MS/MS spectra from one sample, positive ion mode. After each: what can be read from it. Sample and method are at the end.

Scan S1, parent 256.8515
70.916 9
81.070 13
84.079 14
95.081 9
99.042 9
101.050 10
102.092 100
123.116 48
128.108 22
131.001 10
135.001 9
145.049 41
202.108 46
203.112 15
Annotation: Unknown. RT = 172 s

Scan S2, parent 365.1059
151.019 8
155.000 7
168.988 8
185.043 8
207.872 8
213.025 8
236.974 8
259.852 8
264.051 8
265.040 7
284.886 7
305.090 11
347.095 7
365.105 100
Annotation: Best ion formula, uncertain: C12H22NaO11+. RT = 63 s

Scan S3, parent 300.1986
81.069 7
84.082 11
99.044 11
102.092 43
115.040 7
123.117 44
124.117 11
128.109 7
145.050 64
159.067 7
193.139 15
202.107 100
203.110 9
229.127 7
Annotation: Probably not a sample metabolite as such: magnesium adduct ion, MgC12H31NO4Na+. Confidence 0.56. RT = 188 s

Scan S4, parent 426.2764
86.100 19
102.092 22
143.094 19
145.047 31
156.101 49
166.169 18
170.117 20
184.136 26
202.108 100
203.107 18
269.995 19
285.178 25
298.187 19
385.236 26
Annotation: Not annotated. RT = 186 s

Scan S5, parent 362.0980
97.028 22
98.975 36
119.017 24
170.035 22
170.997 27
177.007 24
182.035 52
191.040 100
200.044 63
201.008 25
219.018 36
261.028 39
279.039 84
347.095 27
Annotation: Losses from the precursor: C6H10O5 to 200.044, C6H12O6 to 182.035. RT = 17 s

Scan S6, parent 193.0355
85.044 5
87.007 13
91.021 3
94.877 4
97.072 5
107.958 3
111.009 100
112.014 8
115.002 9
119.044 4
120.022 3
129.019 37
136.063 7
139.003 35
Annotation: Likely Citric acid, O=C(O)CC(O)(CC(=O)O)C(=O)O (C6H8O7, [M+H]+). Likely class: Carboxylic acids and derivatives. A better scan would help confirm this. Confidence 0.81. RT = 24 s.
Chance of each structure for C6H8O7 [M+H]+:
- Citric acid, O=C(O)CC(O)(CC(=O)O)C(=O)O 81%
- none of these 19%
Fragment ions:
- 87.007: C3H3O3+
- 111.009: C5H3O3+
- 115.002: C4H3O4+
- 129.019: C5H5O4+

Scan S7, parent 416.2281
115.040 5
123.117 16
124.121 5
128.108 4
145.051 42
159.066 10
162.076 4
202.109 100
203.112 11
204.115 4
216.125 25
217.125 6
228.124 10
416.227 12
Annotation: C20H34NO8+; most likely C20H33NO8 as [M+H]+. No structure assigned. Confidence 0.90. RT = 189 s.
Chance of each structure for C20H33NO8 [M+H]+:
- COC(=O)CCC(=O)OC1CC(C)(C)N(CCOC(=O)CCC(=O)O)C(C)(C)C1 (in silico) 21%
- none of these 79%
Fragment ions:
- 115.040: C5H7O3+
- 123.117: C9H15+
- 145.051: C6H9O4+
- 159.066: C7H11O4+
- 202.109: C9H16NO4+
- 216.125: C10H18NO4+
- 217.125: C14H17O2+
- 228.124: C11H18NO4+
- 416.227: C20H34NO8+ precursor

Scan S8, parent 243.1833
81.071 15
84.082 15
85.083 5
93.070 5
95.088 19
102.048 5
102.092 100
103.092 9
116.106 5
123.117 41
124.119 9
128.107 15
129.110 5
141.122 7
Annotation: Fragments with one fitting formula: 84.082 C5H10N+, 81.071 C6H9+. RT = 130 s

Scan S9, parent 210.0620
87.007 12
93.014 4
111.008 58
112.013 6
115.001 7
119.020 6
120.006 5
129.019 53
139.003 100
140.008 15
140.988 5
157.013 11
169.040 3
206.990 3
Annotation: Likely Citric acid, O=C(O)CC(O)(CC(=O)O)C(=O)O (C6H8O7, [M+NH4]+). Likely class: Carboxylic acids and derivatives. Confidence 0.77. RT = 25 s.
Chance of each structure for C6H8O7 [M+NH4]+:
- Citric acid, O=C(O)CC(O)(CC(=O)O)C(=O)O 77%
- none of these 23%
Fragment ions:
- 87.007: C3H3O3+
- 111.008: C5H3O3+
- 115.001: C4H3O4+
- 129.019: C5H5O4+
- 157.013: C6H5O5+

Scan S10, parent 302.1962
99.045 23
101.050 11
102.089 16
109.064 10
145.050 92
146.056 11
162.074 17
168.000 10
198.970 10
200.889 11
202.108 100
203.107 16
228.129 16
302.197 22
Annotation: Best ion formula, uncertain: C15H28NO5+. Confidence 0.78. RT = 42 s.
Chance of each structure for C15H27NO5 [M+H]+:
- CC1(C)CC(O)CC(C)(C)N1CCOC(=O)CCC(=O)O 20%
- CC1(C)CC(O)CC(C)(C)N1CCOC(=O)CCOC=O 17%
- none of these 63%
Fragment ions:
- 99.045: C5H7O2+
- 109.064: C7H9O+
- 145.050: C6H9O4+
- 202.108: C9H16NO4+
- 203.107: C13H15O2+
- 302.197: C15H28NO5+ precursor

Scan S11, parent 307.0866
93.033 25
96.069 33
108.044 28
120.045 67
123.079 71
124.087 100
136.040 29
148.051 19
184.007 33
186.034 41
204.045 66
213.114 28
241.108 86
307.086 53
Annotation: Likely Cc1cc(C)nc(NS(=O)(=O)c2ccc(NC=O)cc2)n1 (C13H14N4O3S, [M+H]+). Likely class: Benzene and substituted derivatives. Confidence 0.71. RT = 176 s.
Chance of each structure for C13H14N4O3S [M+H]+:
- Cc1cc(C)nc(NS(=O)(=O)c2ccc(NC=O)cc2)n1 71%
- none of these 29%
Fragment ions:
- 93.033: C6H5O+
- 108.044: C6H6NO+
- 120.045: C7H6NO+ (*c1ccc(NC=O)cc1)
- 124.087: C6H10N3+ (*Nc1nc(C)cc(C)n1)
- 136.040: C7H6NO2+
- 148.051: C7H6N3O+
- 184.007: C7H6NO3S+ (*S(=O)(=O)c1ccc(NC=O)cc1)
- 186.034: C6H8N3O2S+ (*S(=O)(=O)Nc1nc(C)cc(C)n1)
- 204.045: C6H10N3O3S+
- 213.114: C12H13N4+
- 241.108: C13H13N4O+
- 307.086: C13H15N4O3S+ precursor

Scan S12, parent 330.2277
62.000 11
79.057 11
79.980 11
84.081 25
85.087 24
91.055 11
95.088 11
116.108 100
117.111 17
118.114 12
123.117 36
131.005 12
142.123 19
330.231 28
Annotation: Best ion formula, uncertain: C17H32NO5+. Confidence 0.66. RT = 184 s.
Fragment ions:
- 84.081: C5H10N+
- 91.055: C7H7+
- 116.108: C6H14NO+
- 123.117: C9H15+
- 142.123: C8H16NO+
- 330.231: C17H32NO5+ precursor

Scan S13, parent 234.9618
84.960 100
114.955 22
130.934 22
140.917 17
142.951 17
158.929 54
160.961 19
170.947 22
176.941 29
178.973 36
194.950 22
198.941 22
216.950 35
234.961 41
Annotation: Likely inorganic or metal-containing ion. Confidence 0.80. RT = 15 s

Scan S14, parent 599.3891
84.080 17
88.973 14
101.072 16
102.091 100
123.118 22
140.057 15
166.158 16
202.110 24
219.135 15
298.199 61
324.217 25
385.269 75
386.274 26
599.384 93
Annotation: Fragments with one fitting formula: 123.118 C9H15+, 101.072 C4H9N2O+, 84.080 C5H10N+. Often a marker: 84.080 (lysine or pipecolate immonium); isomers are possible. RT = 188 s

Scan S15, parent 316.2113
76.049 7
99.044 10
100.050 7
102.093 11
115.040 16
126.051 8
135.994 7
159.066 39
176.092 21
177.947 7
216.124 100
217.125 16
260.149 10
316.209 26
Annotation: [M+H]+ of C16H29NO5; best candidate, uncertain: COC(=O)CCC(=O)OCCN1C(C)(C)CC(O)CC1(C)C. Confidence 0.59. RT = 111 s.
Chance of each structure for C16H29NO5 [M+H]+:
- COC(=O)CCC(=O)OCCN1C(C)(C)CC(O)CC1(C)C 59%
- C=C(CC(=O)OC)OOCCN1C(C)(C)CC(O)CC1(C)C 6%
- COC(=O)CCC(=O)OCCN1C(C)(C)CCC(O)C1(C)C 3%
- none of these 32%
Fragment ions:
- 99.044: C5H7O2+
- 102.093: C5H12NO+
- 115.040: C5H7O3+
- 159.066: C7H11O4+
- 176.092: C7H14NO4+
- 216.124: C10H18NO4+
- 260.149: C12H22NO5+
- 316.209: C16H30NO5+ precursor

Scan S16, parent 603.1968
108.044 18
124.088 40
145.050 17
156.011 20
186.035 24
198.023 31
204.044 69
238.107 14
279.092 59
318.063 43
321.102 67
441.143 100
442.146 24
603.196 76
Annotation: Tentatively Cc1cc(C)nc(NS(=O)(=O)c2ccc(NC3OC(CO)C(OC4OC(CO)C(O)C(O)C4O)C(O)C3O)cc2)n1 or a related isomer (C24H34N4O12S, [M+H]+). Likely class: Benzene and substituted derivatives. Confidence 0.61. RT = 66 s.
Chance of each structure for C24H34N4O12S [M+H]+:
- Cc1cc(C)nc(NS(=O)(=O)c2ccc(NC3OC(CO)C(OC4OC(CO)C(O)C(O)C4O)C(O)C3O)cc2)n1 61%
- none of these 39%
Fragment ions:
- 108.044: C6H6NO+
- 124.088: C6H10N3+
- 156.011: C6H6NO2S+
- 198.023: C8H8NO3S+
- 238.107: C12H16NO4+
- 279.092: C12H15N4O2S+
- 603.196: C24H35N4O12S+ precursor

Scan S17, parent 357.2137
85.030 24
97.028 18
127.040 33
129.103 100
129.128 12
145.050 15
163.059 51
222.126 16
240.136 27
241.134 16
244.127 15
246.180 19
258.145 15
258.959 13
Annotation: Ion formula C16H29N4O5+; adduct and structure open. A better scan would help confirm this. Confidence 0.95. RT = 50 s.
Chance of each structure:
- Glu-Lys-Val, CC(C)C(NC(=O)C(CCCCN)NC(=O)C(N)CCC(=O)O)C(=O)O as [M+H-H2O]+ 16%
- CC(C)C(NC(=O)C(CCCCN)NC(=O)C1CCC(=O)N1)C(=O)O as [M+H]+ (in silico) 10%
- none of these 74%
Fragment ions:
- 85.030: C4H5O2+
- 97.028: C5H5O2+
- 127.040: C6H7O3+
- 129.103: C6H13N2O+
- 129.128: C8H17O+
- 240.136: C11H18N3O3+
- 241.134: C15H17N2O+
- 246.180: C11H24N3O3+
- 258.145: C11H20N3O4+

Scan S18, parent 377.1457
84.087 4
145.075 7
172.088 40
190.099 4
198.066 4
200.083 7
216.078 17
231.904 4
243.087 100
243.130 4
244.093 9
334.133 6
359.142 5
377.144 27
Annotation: Likely Riboflavin, Cc1cc2nc3c(=O)[nH]c(=O)nc-3n(CC(O)C(O)C(O)CO)c2cc1C (C17H20N4O6, [M+H]+). Likely class: Pteridines and derivatives. Confidence 0.90. RT = 180 s.
Chance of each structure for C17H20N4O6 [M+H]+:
- Riboflavin, Cc1cc2nc3c(=O)[nH]c(=O)nc-3n(CC(O)C(O)C(O)CO)c2cc1C 90%
- none of these 10%
Fragment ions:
- 172.088: C10H10N3+
- 198.066: C11H8N3O+
- 200.083: C11H10N3O+
- 216.078: C11H10N3O2+
- 377.144: C17H21N4O6+ precursor

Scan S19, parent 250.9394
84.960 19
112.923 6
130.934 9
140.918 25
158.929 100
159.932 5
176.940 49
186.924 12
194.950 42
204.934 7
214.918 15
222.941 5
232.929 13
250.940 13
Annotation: Likely inorganic or metal-containing ion. Confidence 0.80. RT = 15 s

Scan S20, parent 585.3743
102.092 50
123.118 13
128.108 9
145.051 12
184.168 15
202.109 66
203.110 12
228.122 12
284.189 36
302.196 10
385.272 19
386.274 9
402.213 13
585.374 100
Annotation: Best ion formula, uncertain: C30H53N2O9+. Confidence 0.74. RT = 169 s.
Fragment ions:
- 102.092: C5H12NO+
- 123.118: C9H15+
- 128.108: C7H14NO+
- 145.051: C6H9O4+
- 202.109: C9H16NO4+
- 228.122: C11H18NO4+
- 302.196: C15H28NO5+
- 385.272: C20H37N2O5+
- 402.213: C19H32NO8+
- 585.374: C30H53N2O9+ precursor

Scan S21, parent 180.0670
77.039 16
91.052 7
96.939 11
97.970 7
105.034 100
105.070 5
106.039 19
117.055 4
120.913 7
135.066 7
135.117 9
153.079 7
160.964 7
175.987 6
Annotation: Ion formula C9H10NO3+; adduct and structure open. A better scan would help confirm this. Confidence 0.95. RT = 122 s.
Fragment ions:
- 77.039: C6H5+
- 105.034: C7H5O+
- 105.070: C8H9+

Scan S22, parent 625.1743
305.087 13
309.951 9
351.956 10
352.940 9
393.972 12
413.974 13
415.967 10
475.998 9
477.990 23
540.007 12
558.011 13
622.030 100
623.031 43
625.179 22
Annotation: Ion formula C28H33O16+; adduct and structure open. A better scan would help confirm this. Much of the strong signal is not assigned to this ion. RT = 71 s

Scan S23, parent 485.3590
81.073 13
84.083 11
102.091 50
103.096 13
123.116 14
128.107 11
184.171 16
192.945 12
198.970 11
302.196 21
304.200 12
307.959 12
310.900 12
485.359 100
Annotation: Best ion formula, uncertain: C26H49N2O6+. A better scan would help confirm this. RT = 130 s

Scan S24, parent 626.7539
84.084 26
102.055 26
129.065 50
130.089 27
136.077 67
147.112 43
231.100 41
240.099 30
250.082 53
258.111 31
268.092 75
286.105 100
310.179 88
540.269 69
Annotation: Fragments with one fitting formula: 147.112 C6H15N2O2+, 102.055 C4H8NO2+. RT = 175 s

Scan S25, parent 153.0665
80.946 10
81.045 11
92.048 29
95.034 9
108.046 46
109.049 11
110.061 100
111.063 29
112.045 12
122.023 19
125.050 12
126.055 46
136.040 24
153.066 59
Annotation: [M+H]+ of C7H8N2O2; best candidate, uncertain: N1-Methyl-2-pyridone-5-carboxamide, Cn1cc(C(N)=O)ccc1=O. Likely class: Pyridines and derivatives. Confidence 0.58. RT = 29 s.
Chance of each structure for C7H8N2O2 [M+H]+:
- N1-Methyl-2-pyridone-5-carboxamide, Cn1cc(C(N)=O)ccc1=O 58%
- 2H-oxazocine-8-carboxamide, NC(=O)c1ccccc[nH]o1 3%
- none of these 39%
Fragment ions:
- 81.045: C4H5N2+
- 92.048: C6H6N+
- 108.046: C6H6NO+
- 110.061: C6H8NO+
- 122.023: C6H4NO2+
- 126.055: C6H8NO2+
- 136.040: C7H6NO2+
- 153.066: C7H9N2O2+ precursor

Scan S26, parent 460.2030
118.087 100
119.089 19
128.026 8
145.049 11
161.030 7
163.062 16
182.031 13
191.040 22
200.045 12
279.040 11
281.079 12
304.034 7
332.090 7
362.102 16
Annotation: Fragments with one fitting formula: 118.087 C5H12NO2+. RT = 23 s

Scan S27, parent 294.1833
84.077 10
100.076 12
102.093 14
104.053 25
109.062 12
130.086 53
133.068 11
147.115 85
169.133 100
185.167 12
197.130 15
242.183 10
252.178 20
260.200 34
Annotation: No annotation. RT = 172 s

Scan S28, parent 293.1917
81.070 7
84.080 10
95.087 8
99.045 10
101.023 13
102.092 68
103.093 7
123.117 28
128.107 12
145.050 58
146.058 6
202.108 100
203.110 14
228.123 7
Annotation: Fragments with one fitting formula: 95.087 C7H11+, 84.080 C5H10N+. RT = 168 s

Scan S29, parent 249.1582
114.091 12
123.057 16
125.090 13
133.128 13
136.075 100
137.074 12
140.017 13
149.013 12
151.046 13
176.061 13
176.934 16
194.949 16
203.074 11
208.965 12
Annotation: Ion formula C12H22N2NaO2+; adduct and structure open. This ion alone may not settle the call. Much of the strong signal is not assigned to this ion. RT = 75 s

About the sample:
Sample origin: Homo sapiens
Instrument: maXis
Study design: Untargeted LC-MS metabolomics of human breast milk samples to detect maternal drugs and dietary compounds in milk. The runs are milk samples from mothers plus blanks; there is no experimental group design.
Material: breast milk
Method: RPLC positive mode, maXis impact HD
Title: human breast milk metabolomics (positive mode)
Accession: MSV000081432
